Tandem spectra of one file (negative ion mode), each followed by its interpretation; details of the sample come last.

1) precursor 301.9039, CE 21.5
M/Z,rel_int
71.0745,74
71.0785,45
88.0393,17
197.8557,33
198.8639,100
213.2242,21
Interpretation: Likely inorganic or metal-containing ion. A better scan would help confirm this. (p = 0.78). Retention 4.3 min.

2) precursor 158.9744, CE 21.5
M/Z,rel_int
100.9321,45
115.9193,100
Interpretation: Likely inorganic or metal-containing ion. (p = 0.80). Retention 4.3 min.

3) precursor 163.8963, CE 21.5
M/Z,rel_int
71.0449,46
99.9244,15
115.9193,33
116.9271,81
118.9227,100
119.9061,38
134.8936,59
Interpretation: Likely inorganic or metal-containing ion. (p = 0.80). Retention 4.3 min.

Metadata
Organism: Solanum lycopersicum
Mass spectrometer: Thermo Q Exactive Plus Orbitrap
Run details: method: C30 reversed phase, negative mode; strain: Moneymaker; treatment: control (no waterlogging); extract: isopropanol/chloroform/methanol lipid extraction; material: roots; chromatography: Reversed phase; Thermo Accucore C30 (150 x 2.1mm,2.6um)
Dataset: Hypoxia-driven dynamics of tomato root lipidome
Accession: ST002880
